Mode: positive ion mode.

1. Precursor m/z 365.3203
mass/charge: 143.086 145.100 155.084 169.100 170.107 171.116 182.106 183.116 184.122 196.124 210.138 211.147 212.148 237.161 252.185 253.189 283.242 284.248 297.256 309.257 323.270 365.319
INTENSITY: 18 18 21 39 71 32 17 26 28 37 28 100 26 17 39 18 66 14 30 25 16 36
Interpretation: Tentative composition C27H41+. (p = 0.75). Elutes at 6.8 min.
Peak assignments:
- m/z 143.086 C11H11+
- m/z 145.100 C11H13+
- m/z 155.084 C12H11+
- m/z 169.100 C13H13+
- m/z 170.107 C13H14+•
- m/z 171.116 C13H15+
- m/z 183.116 C14H15+
- m/z 184.122 C14H16+•
- m/z 196.124 C15H16+•
- m/z 210.138 C16H18+•
- m/z 211.147 C16H19+
- m/z 237.161 C18H21+
- m/z 252.185 C19H24+•
- m/z 283.242 C21H31+ (C6H10 lost)
- m/z 297.256 C22H33+ (C5H8 lost)
- m/z 309.257 C23H33+ (C4H8 lost)
- m/z 323.270 C24H35+ (C3H6 lost)
- m/z 365.319 C27H41+ (precursor)
Structure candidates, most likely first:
- Cc1cc2c(c3c1C(C(C)CCCC(C)C)CC3)CCC1CC(O)CCC21C as [M+H-H2O]+: 0.09
- Cc1c2c(cc3c1CCC1(C)C3CCC1C(C)CCCC(C)C)C=CCC2 as [M+H]+: 0.05
- other: 0.86

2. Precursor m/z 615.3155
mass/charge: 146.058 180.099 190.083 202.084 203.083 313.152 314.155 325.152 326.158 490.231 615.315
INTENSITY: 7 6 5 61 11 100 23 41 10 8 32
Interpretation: Likely Urobilinogen, CCC1=C(C)C(Cc2[nH]c(Cc3[nH]c(CC4NC(=O)C(C)=C4CC)c(C)c3CCC(=O)O)c(CCC(=O)O)c2C)NC1=O (C33H44N4O6, [M+Na]+). Class: Tetrapyrroles and derivatives. (p = 0.71). Elutes at 5.5 min.
Peak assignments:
- m/z 180.099 C8H15NNaO2+
- m/z 190.083 C9H13NNaO2+
- m/z 202.084 C10H13NNaO2+
- m/z 615.315 C33H44N4NaO6+ (precursor)
Structure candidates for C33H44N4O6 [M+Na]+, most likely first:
- Urobilinogen, CCC1=C(C)C(Cc2[nH]c(Cc3[nH]c(CC4NC(=O)C(C)=C4CC)c(C)c3CCC(=O)O)c(CCC(=O)O)c2C)NC1=O: 0.71
- CCC1=C(C)C(Cc2[nH]c(Cc3[nH]c(CC4NC(=O)C(CC)=C4C)c(C)c3CCC(=O)O)c(CCC(=O)O)c2C)NC1=O: 0.08
- other: 0.21

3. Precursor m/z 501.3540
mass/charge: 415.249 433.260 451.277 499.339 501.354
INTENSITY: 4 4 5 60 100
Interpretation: Tentative composition C29H50NaO5+. A better scan would help confirm this. Elutes at 7.0 min.

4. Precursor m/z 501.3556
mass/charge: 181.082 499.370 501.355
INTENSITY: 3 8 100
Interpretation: Composition C29H50NaO5+; not identified further. This ion alone may not settle the call. Elutes at 6.8 min.

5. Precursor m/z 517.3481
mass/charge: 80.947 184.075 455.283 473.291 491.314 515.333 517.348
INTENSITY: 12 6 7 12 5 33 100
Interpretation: Tentative composition C29H50NaO6+. Elutes at 6.4 min.

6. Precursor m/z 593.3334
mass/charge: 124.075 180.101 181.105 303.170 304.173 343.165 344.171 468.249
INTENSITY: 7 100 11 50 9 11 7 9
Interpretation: Tentatively Urobilinogen, CCC1=C(C)C(Cc2[nH]c(Cc3[nH]c(CC4NC(=O)C(C)=C4CC)c(C)c3CCC(=O)O)c(CCC(=O)O)c2C)NC1=O (C33H44N4O6, [M+H]+). Class: Tetrapyrroles and derivatives. (p = 0.65). Elutes at 5.5 min.
Peak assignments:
- m/z 124.075 C7H10NO+
- m/z 180.101 C10H14NO2+
- m/z 303.170 C17H23N2O3+
Structure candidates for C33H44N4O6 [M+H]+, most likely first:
- Urobilinogen, CCC1=C(C)C(Cc2[nH]c(Cc3[nH]c(CC4NC(=O)C(C)=C4CC)c(C)c3CCC(=O)O)c(CCC(=O)O)c2C)NC1=O: 0.65
- CCC1=C(C)C(Cc2[nH]c(Cc3[nH]c(CC4NC(=O)C(CC)=C4C)c(C)c3CCC(=O)O)c(CCC(=O)O)c2C)NC1=O: 0.06
- other: 0.29

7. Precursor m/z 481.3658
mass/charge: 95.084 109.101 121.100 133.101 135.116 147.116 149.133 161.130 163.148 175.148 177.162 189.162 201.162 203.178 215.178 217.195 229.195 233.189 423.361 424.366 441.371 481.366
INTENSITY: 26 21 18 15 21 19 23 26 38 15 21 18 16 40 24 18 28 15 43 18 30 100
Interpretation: Ion C30H50NaO3+, likely [M+Na]+ of C30H50O3; structure open. (p = 0.87). Elutes at 7.4 min.
Peak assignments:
- m/z 95.084 C7H11+
- m/z 109.101 C8H13+
- m/z 121.100 C9H13+
- m/z 133.101 C10H13+
- m/z 135.116 C10H15+
- m/z 147.116 C11H15+
- m/z 163.148 C12H19+
- m/z 175.148 C13H19+
- m/z 177.162 C13H21+
- m/z 189.162 C14H21+
- m/z 201.162 C15H21+
- m/z 203.178 C15H23+
- m/z 215.178 C16H23+
- m/z 217.195 C16H25+
- m/z 229.195 C17H25+
- m/z 233.189 C16H25O+
- m/z 423.361 C30H47O+ (H3NaO2 lost)
- m/z 441.371 C30H49O2+ (HNaO lost)
- m/z 481.366 C30H50NaO3+ (precursor)

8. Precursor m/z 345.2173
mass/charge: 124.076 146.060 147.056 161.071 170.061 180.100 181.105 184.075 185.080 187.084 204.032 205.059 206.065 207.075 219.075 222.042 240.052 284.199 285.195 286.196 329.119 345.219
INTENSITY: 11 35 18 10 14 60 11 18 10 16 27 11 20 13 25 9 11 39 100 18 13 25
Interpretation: Ion C20H29N2O3+, likely [M+H]+ of C20H28N2O3; structure open. A better scan would help confirm this. (p = 0.80). Elutes at 5.5 min.
Peak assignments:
- m/z 124.076 C7H10NO+
- m/z 146.060 C9H8NO+
- m/z 161.071 C9H9N2O+
- m/z 180.100 C10H14NO2+
- m/z 184.075 C12H10NO+
- m/z 205.059 C10H9N2O3+
- m/z 207.075 C10H11N2O3+
- m/z 219.075 C11H11N2O3+
- m/z 284.199 C19H26NO+ (CH3NO2 lost)
- m/z 285.195 C18H25N2O+ (C2H4O2 lost)
- m/z 345.219 C20H29N2O3+ (precursor)

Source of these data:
Species: Acinonyx jubatus
MS platform: maXis
This injection: material: feces; method: C18 positive ESI maXis; time: DAY 22; health: healthy; treatment: diet change to new meat diet
Title: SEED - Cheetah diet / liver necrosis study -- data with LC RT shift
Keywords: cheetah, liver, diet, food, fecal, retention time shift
